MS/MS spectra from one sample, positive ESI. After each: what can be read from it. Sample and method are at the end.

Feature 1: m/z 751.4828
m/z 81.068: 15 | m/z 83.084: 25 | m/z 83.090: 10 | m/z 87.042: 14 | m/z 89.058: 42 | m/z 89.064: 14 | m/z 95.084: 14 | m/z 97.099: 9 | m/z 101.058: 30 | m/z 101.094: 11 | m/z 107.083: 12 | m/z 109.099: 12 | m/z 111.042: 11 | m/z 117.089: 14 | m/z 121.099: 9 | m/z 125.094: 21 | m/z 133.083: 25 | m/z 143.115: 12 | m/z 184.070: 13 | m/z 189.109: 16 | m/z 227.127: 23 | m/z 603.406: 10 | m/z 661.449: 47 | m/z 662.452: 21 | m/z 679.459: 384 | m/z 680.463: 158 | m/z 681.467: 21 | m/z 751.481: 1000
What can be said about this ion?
Best ion formula, uncertain: C36H72NaO14+. Another ion of the same compound would help confirm this. Estimated probability 0.80. Retention time: 303 s.

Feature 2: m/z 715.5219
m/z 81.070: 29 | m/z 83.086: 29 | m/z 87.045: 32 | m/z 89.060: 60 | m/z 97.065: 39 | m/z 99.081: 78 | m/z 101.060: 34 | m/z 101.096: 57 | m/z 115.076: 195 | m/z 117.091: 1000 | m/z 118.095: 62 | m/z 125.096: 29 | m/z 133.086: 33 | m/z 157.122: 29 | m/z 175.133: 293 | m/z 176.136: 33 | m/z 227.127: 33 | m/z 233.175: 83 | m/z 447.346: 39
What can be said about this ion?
[M+H]+ of C36H74O13; best candidate, uncertain: PPG (12), CC(O)COC(C)COC(C)COC(C)COC(C)COC(C)COC(C)COC(C)COC(C)COC(C)COC(C)COC(C)CO. Estimated probability 0.67. Retention time: 300 s.
Possible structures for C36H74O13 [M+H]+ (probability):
PPG (12), CC(O)COC(C)COC(C)COC(C)COC(C)COC(C)COC(C)COC(C)COC(C)COC(C)COC(C)COC(C)CO, p=0.67
none of these, p=0.33
Peak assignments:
89.060 C4H9O2+
99.081 C6H11O+
101.096 C6H13O+
115.076 C6H11O2+
117.091 C6H13O2+
175.133 C9H19O3+
233.175 C12H25O4+

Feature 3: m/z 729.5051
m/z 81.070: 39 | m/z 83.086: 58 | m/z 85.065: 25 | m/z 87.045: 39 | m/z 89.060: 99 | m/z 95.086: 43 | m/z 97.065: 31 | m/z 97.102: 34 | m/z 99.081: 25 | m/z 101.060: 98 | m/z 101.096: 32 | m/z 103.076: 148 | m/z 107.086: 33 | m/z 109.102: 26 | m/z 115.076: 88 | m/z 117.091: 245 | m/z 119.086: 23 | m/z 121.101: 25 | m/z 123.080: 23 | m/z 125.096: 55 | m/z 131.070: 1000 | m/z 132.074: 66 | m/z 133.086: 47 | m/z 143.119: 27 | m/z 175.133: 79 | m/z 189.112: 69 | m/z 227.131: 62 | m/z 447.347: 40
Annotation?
Ranked ion formulas (unconfirmed): C42H69N2O8+, score 0.11. Low-mass fragments fit 117.091 C6H13O2+, 115.076 C6H11O2+, 103.076 C5H11O2+, 101.060 C5H9O2+, 89.060 C4H9O2+, 83.086 C6H11+. Retention time: 302 s.

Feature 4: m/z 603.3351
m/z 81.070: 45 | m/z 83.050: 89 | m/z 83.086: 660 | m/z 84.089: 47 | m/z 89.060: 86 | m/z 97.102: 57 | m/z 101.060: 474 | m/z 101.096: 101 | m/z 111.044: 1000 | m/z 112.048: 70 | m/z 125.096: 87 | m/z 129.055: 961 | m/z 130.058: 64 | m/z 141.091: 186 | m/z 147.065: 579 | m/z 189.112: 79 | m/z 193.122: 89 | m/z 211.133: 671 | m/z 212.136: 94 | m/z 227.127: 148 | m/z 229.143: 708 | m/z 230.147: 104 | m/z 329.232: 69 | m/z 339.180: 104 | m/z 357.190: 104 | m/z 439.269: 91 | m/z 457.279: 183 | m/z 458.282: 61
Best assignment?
Best ion formula, uncertain: C30H51O12+. Retention time: 302 s.
Peak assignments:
81.070 C6H9+
83.050 C5H7O+
83.086 C6H11+
89.060 C4H9O2+
97.102 C7H13+
101.060 C5H9O2+
101.096 C6H13O+
111.044 C6H7O2+
129.055 C6H9O3+
141.091 C8H13O2+
147.065 C6H11O4+
189.112 C9H17O4+
193.122 C12H17O2+
211.133 C12H19O3+
227.127 C12H19O4+
229.143 C12H21O4+
329.232 C18H33O5+
339.180 C18H27O6+
357.190 C18H29O7+
439.269 C24H39O7+ (C6H12O5 lost)
457.279 C24H41O8+ (C6H10O4 lost)

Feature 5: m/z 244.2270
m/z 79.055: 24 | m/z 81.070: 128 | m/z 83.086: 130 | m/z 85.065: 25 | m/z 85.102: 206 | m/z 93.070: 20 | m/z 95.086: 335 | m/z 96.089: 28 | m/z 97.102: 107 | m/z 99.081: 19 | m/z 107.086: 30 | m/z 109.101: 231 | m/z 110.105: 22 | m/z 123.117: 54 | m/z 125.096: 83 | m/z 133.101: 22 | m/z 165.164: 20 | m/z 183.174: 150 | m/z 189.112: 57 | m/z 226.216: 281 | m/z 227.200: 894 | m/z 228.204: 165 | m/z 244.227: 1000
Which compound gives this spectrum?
Tentatively N-lauroylethanolamine, CCCCCCCCCCCC(=O)NCCO or a related isomer (C14H29NO2, [M+H]+). Estimated probability 0.52. Retention time: 299 s.
Possible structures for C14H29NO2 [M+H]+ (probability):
N-lauroylethanolamine, CCCCCCCCCCCC(=O)NCCO, p=0.52
N-(3-hydroxypropyl)undecanamide, CCCCCCCCCCC(=O)NCCCO, p=0.11
2-aminoethyl dodecanoate, CCCCCCCCCCCC(=O)OCCN, p=0.05
none of these, p=0.32
Peak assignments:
81.070 C6H9+ (C8H21NO2 lost)
83.086 C6H11+ (C8H19NO2 lost)
85.102 C6H13+ (C8H17NO2 lost)
95.086 C7H11+ (C7H19NO2 lost)
97.102 C7H13+ (C7H17NO2 lost)
109.101 C8H13+ (C6H17NO2 lost)
123.117 C9H15+ (C5H15NO2 lost)
183.174 C12H23O+ (C2H7NO lost)
226.216 C14H28NO+ (H2O lost)
227.200 C14H27O2+ (NH3 lost)
244.227 C14H30NO2+ (precursor)

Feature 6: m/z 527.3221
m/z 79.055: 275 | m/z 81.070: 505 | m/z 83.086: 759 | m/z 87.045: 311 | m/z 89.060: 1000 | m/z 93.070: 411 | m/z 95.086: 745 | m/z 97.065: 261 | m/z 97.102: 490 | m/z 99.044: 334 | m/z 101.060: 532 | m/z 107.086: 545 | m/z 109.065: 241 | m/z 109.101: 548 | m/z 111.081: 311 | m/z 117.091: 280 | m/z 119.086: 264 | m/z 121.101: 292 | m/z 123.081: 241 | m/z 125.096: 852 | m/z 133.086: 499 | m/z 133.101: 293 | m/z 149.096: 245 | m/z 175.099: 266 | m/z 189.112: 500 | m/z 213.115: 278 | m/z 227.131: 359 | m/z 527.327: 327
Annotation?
Best ion formula, uncertain: C28H47O9+. Another ion of the same compound would help confirm this. Estimated probability 0.58. Retention time: 300 s.
Peak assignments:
79.055 C6H7+
81.070 C6H9+
83.086 C6H11+
87.045 C4H7O2+
89.060 C4H9O2+
93.070 C7H9+
95.086 C7H11+
97.065 C6H9O+
97.102 C7H13+
99.044 C5H7O2+
101.060 C5H9O2+
107.086 C8H11+
109.065 C7H9O+
109.101 C8H13+
111.081 C7H11O+
117.091 C6H13O2+
119.086 C9H11+
121.101 C9H13+
123.081 C8H11O+
149.096 C10H13O+
189.112 C9H17O4+
527.327 C28H47O9+ (precursor)

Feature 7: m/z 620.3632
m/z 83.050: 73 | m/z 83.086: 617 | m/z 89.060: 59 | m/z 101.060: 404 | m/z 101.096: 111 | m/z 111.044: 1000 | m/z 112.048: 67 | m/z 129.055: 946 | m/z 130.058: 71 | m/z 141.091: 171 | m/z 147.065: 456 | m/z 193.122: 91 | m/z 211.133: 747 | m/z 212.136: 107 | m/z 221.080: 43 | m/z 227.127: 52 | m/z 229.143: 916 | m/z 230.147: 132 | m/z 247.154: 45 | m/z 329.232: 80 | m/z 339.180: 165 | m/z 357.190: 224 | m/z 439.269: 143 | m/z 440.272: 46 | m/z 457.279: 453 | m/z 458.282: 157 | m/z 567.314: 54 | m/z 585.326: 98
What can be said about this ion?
Likely formula C30H50O12 ([M+NH4]+, ion C30H54NO12+). Estimated probability 0.83. Retention time: 303 s.
Possible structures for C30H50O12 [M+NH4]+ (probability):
O=C(O)CCCCC(=O)OCCCCCCOC(=O)CCCCC(=O)OCCCCCCOC(=O)CCCCC(=O)O (in silico), p=0.21
none of these, p=0.79
Peak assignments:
83.050 C5H7O+
83.086 C6H11+
89.060 C4H9O2+
101.060 C5H9O2+
101.096 C6H13O+
111.044 C6H7O2+
129.055 C6H9O3+
141.091 C8H13O2+
147.065 C6H11O4+
193.122 C12H17O2+
211.133 C12H19O3+
221.080 C12H13O4+
227.127 C12H19O4+
229.143 C12H21O4+
247.154 C12H23O5+
329.232 C18H33O5+
339.180 C18H27O6+
357.190 C18H29O7+
439.269 C24H39O7+ (C6H15NO5 lost)
457.279 C24H41O8+ (C6H13NO4 lost)
567.314 C30H47O10+ (2 H2O + NH3 lost)
585.326 C30H49O11+ (H2O + NH3 lost)

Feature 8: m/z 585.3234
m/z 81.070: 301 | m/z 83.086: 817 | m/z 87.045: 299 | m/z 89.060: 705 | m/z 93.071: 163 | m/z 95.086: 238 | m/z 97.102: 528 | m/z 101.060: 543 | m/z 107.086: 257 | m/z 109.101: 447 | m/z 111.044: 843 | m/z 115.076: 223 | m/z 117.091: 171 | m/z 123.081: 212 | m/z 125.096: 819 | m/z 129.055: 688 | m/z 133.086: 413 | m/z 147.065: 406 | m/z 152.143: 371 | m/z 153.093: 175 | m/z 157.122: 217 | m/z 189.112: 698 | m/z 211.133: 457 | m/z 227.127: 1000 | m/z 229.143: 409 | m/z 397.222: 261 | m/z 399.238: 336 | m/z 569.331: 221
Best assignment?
Low-mass fragments fit 152.143 C10H18N+, 123.081 C8H11O+, 117.091 C6H13O2+, 115.076 C6H11O2+, 111.044 C6H7O2+, 109.101 C8H13+, 107.086 C8H11+, 101.060 C5H9O2+, 97.102 C7H13+, 95.086 C7H11+, 89.060 C4H9O2+, 87.045 C4H7O2+, 83.086 C6H11+, 81.070 C6H9+. Retention time: 303 s.

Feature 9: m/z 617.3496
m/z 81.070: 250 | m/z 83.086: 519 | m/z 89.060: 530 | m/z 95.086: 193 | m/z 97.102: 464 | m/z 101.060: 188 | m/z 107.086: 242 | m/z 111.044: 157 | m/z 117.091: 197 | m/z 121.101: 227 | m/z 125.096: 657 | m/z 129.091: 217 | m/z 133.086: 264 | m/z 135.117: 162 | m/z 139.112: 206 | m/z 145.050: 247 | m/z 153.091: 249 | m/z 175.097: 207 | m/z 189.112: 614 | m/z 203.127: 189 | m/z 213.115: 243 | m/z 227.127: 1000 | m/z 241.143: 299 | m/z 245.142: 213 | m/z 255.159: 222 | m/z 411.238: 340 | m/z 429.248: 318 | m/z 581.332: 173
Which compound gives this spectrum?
Best ion formula, uncertain: C31H53O12+. Retention time: 302 s.
Peak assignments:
81.070 C6H9+
83.086 C6H11+
89.060 C4H9O2+
95.086 C7H11+
97.102 C7H13+
101.060 C5H9O2+
107.086 C8H11+
111.044 C6H7O2+
117.091 C6H13O2+
121.101 C9H13+
129.091 C7H13O2+
135.117 C10H15+
139.112 C9H15O+
145.050 C6H9O4+
153.091 C9H13O2+
175.097 C8H15O4+
189.112 C9H17O4+
203.127 C10H19O4+
227.127 C12H19O4+
241.143 C13H21O4+
255.159 C14H23O4+
411.238 C22H35O7+
429.248 C22H37O8+ (C9H16O4 lost)
581.332 C31H49O10+ (2 H2O lost)

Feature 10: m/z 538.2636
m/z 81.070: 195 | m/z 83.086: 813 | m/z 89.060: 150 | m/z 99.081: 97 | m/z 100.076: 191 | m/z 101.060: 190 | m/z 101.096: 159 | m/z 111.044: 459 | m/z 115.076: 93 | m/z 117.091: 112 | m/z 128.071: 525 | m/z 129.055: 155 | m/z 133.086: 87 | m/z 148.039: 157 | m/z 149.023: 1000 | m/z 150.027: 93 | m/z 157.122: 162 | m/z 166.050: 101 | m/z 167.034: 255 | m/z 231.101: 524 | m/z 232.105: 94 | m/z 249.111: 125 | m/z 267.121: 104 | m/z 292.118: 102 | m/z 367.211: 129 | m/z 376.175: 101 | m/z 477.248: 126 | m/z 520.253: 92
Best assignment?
Ranked ion formulas (unconfirmed): C27H40NO10+, score 0.87. Under C27H40NO10+: peaks explained: 520.253 C27H38NO9+, 477.248 C26H37O8+, 376.175 C20H26NO6+, 367.211 C20H31O6+, 292.118 C15H18NO5+, 249.111 C14H17O4+, 231.101 C14H15O3+, 167.034 C8H7O4+, 166.050 C8H8NO3+, 157.122 C9H17O2+, 149.023 C8H5O3+, 148.039 C8H6NO2+, 129.055 C6H9O3+, 128.071 C6H10NO2+, 117.091 C6H13O2+, 115.076 C6H11O2+, 111.044 C6H7O2+, 101.096 C6H13O+, 101.060 C5H9O2+, 100.076 C5H10NO+, 99.081 C6H11O+, 89.060 C4H9O2+, 83.086 C6H11+, 81.070 C6H9+. Retention time: 303 s.

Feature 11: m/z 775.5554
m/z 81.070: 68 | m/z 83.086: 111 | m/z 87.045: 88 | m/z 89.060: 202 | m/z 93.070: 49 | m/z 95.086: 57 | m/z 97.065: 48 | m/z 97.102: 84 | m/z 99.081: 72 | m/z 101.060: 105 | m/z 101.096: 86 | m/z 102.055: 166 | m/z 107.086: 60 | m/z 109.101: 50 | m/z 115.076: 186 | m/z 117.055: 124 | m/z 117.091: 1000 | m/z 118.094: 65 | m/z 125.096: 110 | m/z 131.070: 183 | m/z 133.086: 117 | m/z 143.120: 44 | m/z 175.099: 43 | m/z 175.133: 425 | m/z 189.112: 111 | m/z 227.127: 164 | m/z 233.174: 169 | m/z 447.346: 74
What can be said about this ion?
Low-mass fragments fit 117.091 C6H13O2+, 117.055 C5H9O3+, 115.076 C6H11O2+, 107.086 C8H11+, 102.055 C4H8NO2+, 101.096 C6H13O+, 101.060 C5H9O2+, 99.081 C6H11O+, 97.102 C7H13+, 95.086 C7H11+, 89.060 C4H9O2+, 87.045 C4H7O2+, 83.086 C6H11+, 81.070 C6H9+. Retention time: 301 s.

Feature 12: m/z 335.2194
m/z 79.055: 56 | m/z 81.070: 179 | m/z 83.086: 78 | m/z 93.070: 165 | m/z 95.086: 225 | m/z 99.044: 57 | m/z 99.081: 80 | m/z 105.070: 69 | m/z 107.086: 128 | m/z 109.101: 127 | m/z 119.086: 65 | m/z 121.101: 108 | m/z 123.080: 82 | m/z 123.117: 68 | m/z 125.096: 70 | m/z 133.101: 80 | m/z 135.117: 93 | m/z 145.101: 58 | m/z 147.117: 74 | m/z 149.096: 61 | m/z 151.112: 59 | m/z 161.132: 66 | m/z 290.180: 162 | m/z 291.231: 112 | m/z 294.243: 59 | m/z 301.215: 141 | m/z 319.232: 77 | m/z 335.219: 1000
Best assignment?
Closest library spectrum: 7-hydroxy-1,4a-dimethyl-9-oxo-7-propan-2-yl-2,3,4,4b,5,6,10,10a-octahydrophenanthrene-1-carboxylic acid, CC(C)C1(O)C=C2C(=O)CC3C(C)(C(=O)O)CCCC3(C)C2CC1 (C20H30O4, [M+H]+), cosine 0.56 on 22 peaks; too weak to name it. Losses from the precursor: CO2 to 291.231. Low-mass fragments fit 135.117 C10H15+, 123.117 C9H15+, 121.101 C9H13+, 119.086 C9H11+, 109.101 C8H13+, 107.086 C8H11+, 105.070 C8H9+, 99.081 C6H11O+, 99.044 C5H7O2+, 95.086 C7H11+, 93.070 C7H9+, 83.086 C6H11+, 81.070 C6H9+, 79.055 C6H7+. Retention time: 300 s.

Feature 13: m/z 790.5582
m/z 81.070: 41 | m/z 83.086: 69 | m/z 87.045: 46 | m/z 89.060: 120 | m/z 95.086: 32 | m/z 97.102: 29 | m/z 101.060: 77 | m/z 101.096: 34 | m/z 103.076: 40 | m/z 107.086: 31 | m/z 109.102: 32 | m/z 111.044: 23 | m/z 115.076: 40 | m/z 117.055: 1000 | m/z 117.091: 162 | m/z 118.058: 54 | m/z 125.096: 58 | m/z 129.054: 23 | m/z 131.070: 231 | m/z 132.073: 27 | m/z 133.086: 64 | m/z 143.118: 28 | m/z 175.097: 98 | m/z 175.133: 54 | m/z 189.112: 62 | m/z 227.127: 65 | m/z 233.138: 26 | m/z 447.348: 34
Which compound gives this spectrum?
Low-mass fragments fit 117.091 C6H13O2+, 117.055 C5H9O3+, 101.060 C5H9O2+, 89.060 C4H9O2+, 83.086 C6H11+. Retention time: 302 s.

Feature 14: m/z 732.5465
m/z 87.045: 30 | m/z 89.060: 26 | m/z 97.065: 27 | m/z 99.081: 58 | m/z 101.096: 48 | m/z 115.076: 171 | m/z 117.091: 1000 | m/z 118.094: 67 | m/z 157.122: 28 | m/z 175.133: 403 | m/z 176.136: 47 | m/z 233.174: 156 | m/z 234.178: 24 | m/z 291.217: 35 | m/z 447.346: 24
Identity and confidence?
[M+NH4]+ of C36H74O13; best candidate, uncertain: PPG (12), CC(O)COC(C)COC(C)COC(C)COC(C)COC(C)COC(C)COC(C)COC(C)COC(C)COC(C)COC(C)CO. Estimated probability 0.69. Retention time: 301 s.
Possible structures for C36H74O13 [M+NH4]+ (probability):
PPG (12), CC(O)COC(C)COC(C)COC(C)COC(C)COC(C)COC(C)COC(C)COC(C)COC(C)COC(C)COC(C)CO, p=0.69
OCCCOCCCOCCCOCCCOCCCOCCCOCCCOCCCOCCCOCCCOCCCOCCCO, p=0.05
none of these, p=0.26
Peak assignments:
99.081 C6H11O+
101.096 C6H13O+
115.076 C6H11O2+
117.091 C6H13O2+
175.133 C9H19O3+
233.174 C12H25O4+

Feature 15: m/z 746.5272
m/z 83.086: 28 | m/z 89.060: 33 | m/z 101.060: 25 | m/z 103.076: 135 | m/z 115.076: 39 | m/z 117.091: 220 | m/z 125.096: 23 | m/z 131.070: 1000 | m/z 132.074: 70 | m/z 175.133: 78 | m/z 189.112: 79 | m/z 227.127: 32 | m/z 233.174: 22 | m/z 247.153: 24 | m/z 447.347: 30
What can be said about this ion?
Likely formula C36H72O14 ([M+NH4]+, ion C36H76NO14+). Estimated probability 0.73. Retention time: 301 s.
Possible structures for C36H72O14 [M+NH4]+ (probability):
CC(O)COC(C)COC(C)COC(C)COC(C)COC(C)COC(C)COC(C)COC(C)COC(C)COC(C)COC(C)C(=O)O (in silico), p=0.10
CC(O)COC(C)COC(C)COC(C)COC(C)COC(C)COC(C)COC(C)COC(C)COC(C)COC(C)COCCC(=O)O, p=0.05
none of these, p=0.85
Peak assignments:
103.076 C5H11O2+
117.091 C6H13O2+
131.070 C6H11O3+
175.133 C9H19O3+
189.112 C9H17O4+

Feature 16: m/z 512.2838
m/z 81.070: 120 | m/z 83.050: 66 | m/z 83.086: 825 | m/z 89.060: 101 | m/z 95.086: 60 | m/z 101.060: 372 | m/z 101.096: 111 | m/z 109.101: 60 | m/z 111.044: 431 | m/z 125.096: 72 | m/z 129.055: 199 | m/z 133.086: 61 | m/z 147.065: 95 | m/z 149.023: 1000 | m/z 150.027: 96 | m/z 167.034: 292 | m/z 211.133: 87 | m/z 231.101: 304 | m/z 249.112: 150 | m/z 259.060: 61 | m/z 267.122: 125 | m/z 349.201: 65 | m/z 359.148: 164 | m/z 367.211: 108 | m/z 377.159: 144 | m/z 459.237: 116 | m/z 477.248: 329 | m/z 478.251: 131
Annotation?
Best ion formula, uncertain: C26H42NO9+. Estimated probability 0.55. Retention time: 301 s.
Possible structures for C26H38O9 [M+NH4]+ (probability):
O=C(O)CCCCC(=O)OCCCCCCOC(=O)c1ccc(C(=O)OCCCCCCO)cc1, p=0.24
none of these, p=0.76
Peak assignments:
81.070 C6H9+
83.050 C5H7O+
83.086 C6H11+
89.060 C4H9O2+
95.086 C7H11+
101.060 C5H9O2+
101.096 C6H13O+
109.101 C8H13+
111.044 C6H7O2+
129.055 C6H9O3+
147.065 C6H11O4+
149.023 C8H5O3+
167.034 C8H7O4+
211.133 C12H19O3+
231.101 C14H15O3+
249.112 C14H17O4+
259.060 C14H11O5+
267.122 C14H19O5+
349.201 C20H29O5+ (C6H13NO4 lost)
367.211 C20H31O6+ (C6H11NO3 lost)
459.237 C26H35O7+ (2 H2O + NH3 lost)
477.248 C26H37O8+ (H2O + NH3 lost)

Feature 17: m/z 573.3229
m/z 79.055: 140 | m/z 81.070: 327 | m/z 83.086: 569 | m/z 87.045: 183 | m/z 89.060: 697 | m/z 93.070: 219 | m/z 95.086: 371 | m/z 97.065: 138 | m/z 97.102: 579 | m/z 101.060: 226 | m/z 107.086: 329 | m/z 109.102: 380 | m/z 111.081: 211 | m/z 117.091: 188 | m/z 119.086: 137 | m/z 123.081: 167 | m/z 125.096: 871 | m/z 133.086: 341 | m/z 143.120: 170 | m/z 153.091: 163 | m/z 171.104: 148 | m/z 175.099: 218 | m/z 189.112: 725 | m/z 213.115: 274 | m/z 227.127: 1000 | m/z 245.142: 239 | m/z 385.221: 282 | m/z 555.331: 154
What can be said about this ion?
Best ion formula, uncertain: C25H45N6O9+. The call may need more than this one scan. Estimated probability 0.51. Retention time: 303 s.
Peak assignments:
79.055 C6H7+
81.070 C6H9+
83.086 C6H11+
87.045 C4H7O2+
89.060 C4H9O2+
93.070 C7H9+
95.086 C7H11+
97.065 C6H9O+
97.102 C7H13+
101.060 C5H9O2+
107.086 C8H11+
109.102 C8H13+
111.081 C7H11O+
117.091 C6H13O2+
119.086 C9H11+
123.081 C8H11O+
153.091 C9H13O2+
171.104 C12H13N+•
175.099 C9H11N4+
189.112 C9H17O4+
213.115 C14H15NO+•
227.127 C12H19O4+
245.142 C15H19NO2+•

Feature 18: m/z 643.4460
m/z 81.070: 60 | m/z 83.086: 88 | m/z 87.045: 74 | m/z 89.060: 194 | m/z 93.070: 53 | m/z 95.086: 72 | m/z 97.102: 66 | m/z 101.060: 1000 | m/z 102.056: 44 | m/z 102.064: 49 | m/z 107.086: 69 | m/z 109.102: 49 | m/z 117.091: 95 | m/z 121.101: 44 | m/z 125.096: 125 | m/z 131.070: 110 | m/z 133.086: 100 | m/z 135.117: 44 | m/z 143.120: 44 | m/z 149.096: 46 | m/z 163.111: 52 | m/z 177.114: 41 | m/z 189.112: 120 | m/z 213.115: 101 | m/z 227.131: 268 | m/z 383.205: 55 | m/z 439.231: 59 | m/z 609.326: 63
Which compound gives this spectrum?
Ranked ion formulas (unconfirmed): C41H59N2O4+, score 0.11. Low-mass fragments fit 117.091 C6H13O2+, 107.086 C8H11+, 101.060 C5H9O2+, 97.102 C7H13+, 95.086 C7H11+, 93.070 C7H9+, 89.060 C4H9O2+, 87.045 C4H7O2+, 83.086 C6H11+, 81.070 C6H9+. Retention time: 300 s.

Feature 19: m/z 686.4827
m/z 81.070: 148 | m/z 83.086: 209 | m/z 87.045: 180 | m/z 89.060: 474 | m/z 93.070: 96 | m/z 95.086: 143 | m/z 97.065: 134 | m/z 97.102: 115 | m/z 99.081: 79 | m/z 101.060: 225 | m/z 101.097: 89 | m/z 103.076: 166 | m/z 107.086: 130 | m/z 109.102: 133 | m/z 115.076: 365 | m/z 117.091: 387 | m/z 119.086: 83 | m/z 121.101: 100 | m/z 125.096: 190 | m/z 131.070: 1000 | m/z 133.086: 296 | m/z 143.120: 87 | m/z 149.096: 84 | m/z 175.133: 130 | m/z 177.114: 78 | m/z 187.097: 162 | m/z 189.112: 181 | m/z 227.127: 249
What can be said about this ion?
Tentatively MONENSIN SODIUM (monensin A is shown), CCC1(O)OC(C2CC(C)C(C3(CC)CCC(C4(C)CCC5(CC(O)C(C)C(C(C)C(OC)C(C)C(=O)O)O5)O4)O3)O2)C(C)CC1C or a related isomer (C37H64O10, [M+NH4]+). Estimated probability 0.58. Retention time: 299 s.
Possible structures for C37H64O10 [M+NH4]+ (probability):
MONENSIN SODIUM (monensin A is shown), CCC1(O)OC(C2CC(C)C(C3(CC)CCC(C4(C)CCC5(CC(O)C(C)C(C(C)C(OC)C(C)C(=O)O)O5)O4)O3)O2)C(C)CC1C, p=0.18
CCC1(C2OC(C3OC(O)(CO)C(C)CC3C)CC2C)CCC(C2(C)CCC3(CC(C)C(C)C(C(C)C(OC)C(C)C(=O)O)O3)O2)O1, p=0.06
CCC1(C2OC(C3OC(C)(CO)C(C)CC3C)CC2C)CCC(C2(C)CCC3(CC(O)C(C)C(C(C)C(OC)C(C)C(=O)O)O3)O2)O1, p=0.04
CCC1(C2OC(C3OC(O)(CO)C(C)CC3C)CC2C)CCC(C2(C)CCC3(CC(O)C(C)C(C(C)C(OC)C(C)C(C)=O)O3)O2)O1, p=0.04
none of these, p=0.68
Peak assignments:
81.070 C6H9+
83.086 C6H11+
87.045 C4H7O2+
93.070 C7H9+
95.086 C7H11+
97.065 C6H9O+
97.102 C7H13+
99.081 C6H11O+
101.060 C5H9O2+
101.097 C6H13O+
103.076 C5H11O2+
107.086 C8H11+
109.102 C8H13+
115.076 C6H11O2+
117.091 C6H13O2+
119.086 C9H11+
121.101 C9H13+
131.070 C6H11O3+
149.096 C10H13O+
175.133 C9H19O3+
187.097 C9H15O4+
189.112 C9H17O4+
227.127 C12H19O4+

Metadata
Source: Homo sapiens
Instrument: Q Exactive
Preparation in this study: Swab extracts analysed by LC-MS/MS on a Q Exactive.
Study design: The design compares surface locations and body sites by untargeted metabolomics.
Sample: material: skin swab
Data set: MS Human habitat Group 3
Keywords: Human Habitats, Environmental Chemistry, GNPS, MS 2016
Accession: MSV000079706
